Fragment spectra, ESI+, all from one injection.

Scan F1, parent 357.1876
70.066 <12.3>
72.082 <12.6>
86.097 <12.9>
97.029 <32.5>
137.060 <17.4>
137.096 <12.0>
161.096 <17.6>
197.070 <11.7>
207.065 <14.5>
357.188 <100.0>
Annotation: By mass alone: 161.096 C11H13O+, 97.029 C5H5O2+, 86.097 C5H12N+. Possible markers: 86.097 (leucine or isoleucine immonium). tR 8.9 min.

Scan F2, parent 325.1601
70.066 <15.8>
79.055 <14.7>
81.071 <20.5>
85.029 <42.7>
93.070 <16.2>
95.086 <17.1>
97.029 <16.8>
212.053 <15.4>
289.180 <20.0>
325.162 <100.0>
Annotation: By mass alone: 95.086 C7H11+, 85.029 C4H5O2+, 81.071 C6H9+. tR 8.9 min.

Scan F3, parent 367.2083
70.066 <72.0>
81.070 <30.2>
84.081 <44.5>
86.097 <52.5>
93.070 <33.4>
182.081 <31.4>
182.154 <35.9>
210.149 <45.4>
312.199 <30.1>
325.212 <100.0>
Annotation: By mass alone: 93.070 C7H9+, 86.097 C5H12N+, 84.081 C5H10N+. Possible markers: 86.097 (leucine or isoleucine immonium), 84.081 (lysine or pipecolate immonium). tR 8.9 min.

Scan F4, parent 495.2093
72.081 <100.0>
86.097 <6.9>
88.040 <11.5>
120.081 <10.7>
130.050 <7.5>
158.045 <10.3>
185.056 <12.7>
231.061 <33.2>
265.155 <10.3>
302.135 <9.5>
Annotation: Ion C22H31N4O9+, likely [M+H]+ of C22H30N4O9; structure open. A better scan would help confirm this. tR 8.9 min.

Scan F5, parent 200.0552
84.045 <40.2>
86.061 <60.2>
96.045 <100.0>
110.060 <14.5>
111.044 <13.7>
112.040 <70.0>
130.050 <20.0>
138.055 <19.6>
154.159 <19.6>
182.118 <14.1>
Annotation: Tentatively Clavulanic acid, O=C(O)C1C(=CCO)OC2CC(=O)N21 or a related isomer (C8H9NO5, [M+H]+). tR 8.9 min.
Chance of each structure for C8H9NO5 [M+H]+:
Clavulanic acid, O=C(O)C1C(=CCO)OC2CC(=O)N21 0.45
2-(prop-2-ynoylamino)pentanedioic acid, C#CC(=O)NC(CCC(=O)O)C(=O)O 0.25
none of these 0.30

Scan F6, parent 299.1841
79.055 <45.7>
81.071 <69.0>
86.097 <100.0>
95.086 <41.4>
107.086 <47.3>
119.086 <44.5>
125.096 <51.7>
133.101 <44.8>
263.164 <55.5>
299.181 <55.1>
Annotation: Precursor loses 2 H2O to 263.164. By mass alone: 125.096 C8H13O+, 86.097 C5H12N+, 81.071 C6H9+. Possible markers: 86.097 (leucine or isoleucine immonium). tR 9.0 min.

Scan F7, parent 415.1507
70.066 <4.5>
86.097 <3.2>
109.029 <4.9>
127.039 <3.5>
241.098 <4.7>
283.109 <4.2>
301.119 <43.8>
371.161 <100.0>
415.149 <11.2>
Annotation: Formula candidates: C21H23N2O7+ (score 0.10, explains 78%). Precursor loses CO2 to 371.161. tR 9.0 min.

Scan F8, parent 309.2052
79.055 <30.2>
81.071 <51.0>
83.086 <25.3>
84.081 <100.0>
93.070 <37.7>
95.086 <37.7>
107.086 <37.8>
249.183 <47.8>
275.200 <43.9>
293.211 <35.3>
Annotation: By mass alone: 107.086 C8H11+, 84.081 C5H10N+, 81.071 C6H9+. Possible markers: 84.081 (lysine or pipecolate immonium). tR 9.0 min.

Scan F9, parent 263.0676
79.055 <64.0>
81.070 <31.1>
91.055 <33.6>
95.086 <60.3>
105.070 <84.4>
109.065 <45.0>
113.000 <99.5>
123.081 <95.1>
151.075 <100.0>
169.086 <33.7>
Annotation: Formula candidates: C10H16O6P+ (score 0.74, explains 95%). If right, neutral C10H15O6P, [M+H]+. By mass alone: 123.081 C8H11O+, 105.070 C8H9+, 79.055 C6H7+. tR 9.0 min.

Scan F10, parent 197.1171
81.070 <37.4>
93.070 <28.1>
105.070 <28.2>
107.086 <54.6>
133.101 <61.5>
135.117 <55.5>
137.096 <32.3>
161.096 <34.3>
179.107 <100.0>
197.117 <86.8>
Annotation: Precursor loses H2O to 179.107, 2 H2O to 161.096, C2H4O2 to 137.096, CH2O2 + H2O to 133.101. By mass alone: 135.117 C10H15+, 133.101 C10H13+, 107.086 C8H11+. tR 9.1 min.

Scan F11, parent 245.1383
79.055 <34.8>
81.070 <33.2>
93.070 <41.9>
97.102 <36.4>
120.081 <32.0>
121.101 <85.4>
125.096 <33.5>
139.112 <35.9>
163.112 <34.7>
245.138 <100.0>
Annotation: By mass alone: 121.101 C9H13+, 97.102 C7H13+, 93.070 C7H9+. tR 9.1 min.

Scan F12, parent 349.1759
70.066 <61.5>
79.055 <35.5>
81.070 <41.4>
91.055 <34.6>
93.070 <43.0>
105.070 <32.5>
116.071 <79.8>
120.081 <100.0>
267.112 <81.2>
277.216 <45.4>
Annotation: Tentative composition C18H25N2O5+. tR 9.1 min.

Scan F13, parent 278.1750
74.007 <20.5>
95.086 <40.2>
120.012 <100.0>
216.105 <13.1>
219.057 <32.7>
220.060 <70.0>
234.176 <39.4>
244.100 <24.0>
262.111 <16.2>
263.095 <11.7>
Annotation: Ion C16H24NO3+, likely [M+H]+ of C16H23NO3; structure open. Some main peaks are unassigned, so the spectrum may be mixed. tR 9.2 min.

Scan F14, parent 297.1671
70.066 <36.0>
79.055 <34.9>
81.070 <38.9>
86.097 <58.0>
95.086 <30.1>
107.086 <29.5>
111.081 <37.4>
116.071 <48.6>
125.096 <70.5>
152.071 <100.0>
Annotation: By mass alone: 125.096 C8H13O+, 116.071 C5H10NO2+, 86.097 C5H12N+. Possible markers: 86.097 (leucine or isoleucine immonium). tR 9.2 min.

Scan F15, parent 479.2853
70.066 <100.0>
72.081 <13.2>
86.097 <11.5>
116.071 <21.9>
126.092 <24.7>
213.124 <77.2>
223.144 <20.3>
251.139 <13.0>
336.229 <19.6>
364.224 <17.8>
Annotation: By mass alone: 126.092 C7H12NO+, 116.071 C5H10NO2+, 72.081 C4H10N+. tR 9.2 min.

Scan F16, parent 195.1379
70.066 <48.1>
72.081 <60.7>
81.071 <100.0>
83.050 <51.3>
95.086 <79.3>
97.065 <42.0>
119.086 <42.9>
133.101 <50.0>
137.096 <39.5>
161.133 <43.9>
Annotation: By mass alone: 95.086 C7H11+, 83.050 C5H7O+, 81.071 C6H9+. tR 9.2 min.

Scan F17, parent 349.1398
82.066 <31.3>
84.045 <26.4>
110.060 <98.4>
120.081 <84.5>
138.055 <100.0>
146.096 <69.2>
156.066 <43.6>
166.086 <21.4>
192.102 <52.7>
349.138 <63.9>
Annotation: Tentative composition C17H21N2O6+. tR 9.2 min.

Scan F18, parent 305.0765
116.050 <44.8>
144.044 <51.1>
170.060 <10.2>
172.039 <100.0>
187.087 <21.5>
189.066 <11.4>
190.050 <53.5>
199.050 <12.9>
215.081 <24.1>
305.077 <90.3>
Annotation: Tentatively 2-(2-oxo-1,2-dihydroquinoline-4-carboxamido)succinic acid, O=C(O)CC(NC(=O)c1cc(O)nc2ccccc12)C(=O)O or a related isomer (C14H12N2O6, [M+H]+). Class: Carboxylic acids and derivatives. tR 9.3 min.
Chance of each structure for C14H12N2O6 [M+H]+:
2-(2-oxo-1,2-dihydroquinoline-4-carboxamido)succinic acid, O=C(O)CC(NC(=O)c1cc(O)nc2ccccc12)C(=O)O 0.30
none of these 0.70

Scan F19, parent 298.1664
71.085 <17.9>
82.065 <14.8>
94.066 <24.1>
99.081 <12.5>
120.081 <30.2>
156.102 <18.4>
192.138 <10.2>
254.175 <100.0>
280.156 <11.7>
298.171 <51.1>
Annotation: Precursor loses H2O to 280.156. By mass alone: 156.102 C8H14NO2+, 120.081 C8H10N+, 94.066 C6H8N+. Possible markers: 120.081 (phenylalanine immonium). tR 9.3 min.

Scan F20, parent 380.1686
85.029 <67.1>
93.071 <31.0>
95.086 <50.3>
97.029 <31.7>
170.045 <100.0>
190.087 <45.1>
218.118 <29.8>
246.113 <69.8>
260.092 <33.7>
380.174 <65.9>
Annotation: Precursor loses C6H10O5 to 218.118. By mass alone: 97.029 C5H5O2+, 95.086 C7H11+, 85.029 C4H5O2+. tR 9.3 min.

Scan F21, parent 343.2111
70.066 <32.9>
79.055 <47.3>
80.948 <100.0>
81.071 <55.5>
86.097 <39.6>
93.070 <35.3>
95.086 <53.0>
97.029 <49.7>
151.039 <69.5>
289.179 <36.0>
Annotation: Precursor loses 3 H2O to 289.179. By mass alone: 97.029 C5H5O2+, 95.086 C7H11+, 86.097 C5H12N+. Possible markers: 86.097 (leucine or isoleucine immonium). tR 9.4 min.

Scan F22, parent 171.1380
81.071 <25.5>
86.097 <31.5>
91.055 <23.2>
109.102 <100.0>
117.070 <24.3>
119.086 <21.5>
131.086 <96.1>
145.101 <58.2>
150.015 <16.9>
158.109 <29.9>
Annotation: By mass alone: 109.102 C8H13+, 81.071 C6H9+. tR 9.4 min.

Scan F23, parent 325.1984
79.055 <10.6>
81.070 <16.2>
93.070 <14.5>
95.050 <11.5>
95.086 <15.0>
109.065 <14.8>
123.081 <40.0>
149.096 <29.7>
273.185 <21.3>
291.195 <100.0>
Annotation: By mass alone: 123.081 C8H11O+, 95.086 C7H11+, 81.070 C6H9+. tR 9.4 min.

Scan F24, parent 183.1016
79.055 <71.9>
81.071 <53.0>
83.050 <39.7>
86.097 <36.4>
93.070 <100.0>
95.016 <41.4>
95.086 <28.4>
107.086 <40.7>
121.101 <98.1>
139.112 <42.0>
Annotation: Precursor loses CO2 to 139.112. By mass alone: 121.101 C9H13+, 93.070 C7H9+, 79.055 C6H7+. tR 9.4 min.

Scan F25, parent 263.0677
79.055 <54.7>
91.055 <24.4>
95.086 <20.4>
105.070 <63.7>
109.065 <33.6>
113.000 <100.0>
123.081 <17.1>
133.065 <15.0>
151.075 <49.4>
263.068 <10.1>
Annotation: Tentative composition C10H16O6P+. tR 9.4 min.
Chance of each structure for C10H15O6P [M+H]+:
COP1(=O)OCC2COC(=O)C2=C(C(C)C)O1 0.13
CCCC1=C2C(=O)OCC2COP(=O)(OC)O1 0.03
none of these 0.84

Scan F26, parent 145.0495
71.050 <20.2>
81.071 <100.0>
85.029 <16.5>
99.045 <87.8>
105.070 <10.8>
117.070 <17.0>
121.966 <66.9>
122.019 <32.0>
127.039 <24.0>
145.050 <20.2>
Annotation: Ion formula C6H9O4+; adduct and structure open. tR 9.4 min.

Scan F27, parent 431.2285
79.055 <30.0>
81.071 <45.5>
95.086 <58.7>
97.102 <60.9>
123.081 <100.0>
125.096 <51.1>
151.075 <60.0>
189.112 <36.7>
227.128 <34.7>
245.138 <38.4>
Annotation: Tentative composition C21H35O9+. tR 9.5 min.

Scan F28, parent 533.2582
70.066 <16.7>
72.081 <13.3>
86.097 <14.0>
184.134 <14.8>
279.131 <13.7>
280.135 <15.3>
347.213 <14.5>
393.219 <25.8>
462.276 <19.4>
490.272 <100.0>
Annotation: By mass alone: 86.097 C5H12N+. tR 9.5 min.

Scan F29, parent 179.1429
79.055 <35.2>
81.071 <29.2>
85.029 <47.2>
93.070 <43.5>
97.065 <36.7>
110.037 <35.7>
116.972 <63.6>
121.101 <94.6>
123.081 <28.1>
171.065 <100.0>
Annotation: Ion formula C12H19O+; adduct and structure open. tR 9.5 min.

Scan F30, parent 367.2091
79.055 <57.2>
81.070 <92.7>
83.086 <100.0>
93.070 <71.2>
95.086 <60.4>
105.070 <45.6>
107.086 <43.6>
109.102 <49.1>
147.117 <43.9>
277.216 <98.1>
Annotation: Tentative composition C18H32NaO6+. The call may need more than this one scan. tR 9.5 min.

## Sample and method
Source: Streptomyces clavuligerus
Mass spectrometer: Q Exactive
Study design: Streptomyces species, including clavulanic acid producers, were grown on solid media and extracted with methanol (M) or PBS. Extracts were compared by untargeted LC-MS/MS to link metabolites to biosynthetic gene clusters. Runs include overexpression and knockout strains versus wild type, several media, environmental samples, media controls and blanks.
Sample metadata: genotype: wild type; medium: SY; extract: PBS
Title: Comparative genomics metabolomics analysis of Streptomyces species
Keywords: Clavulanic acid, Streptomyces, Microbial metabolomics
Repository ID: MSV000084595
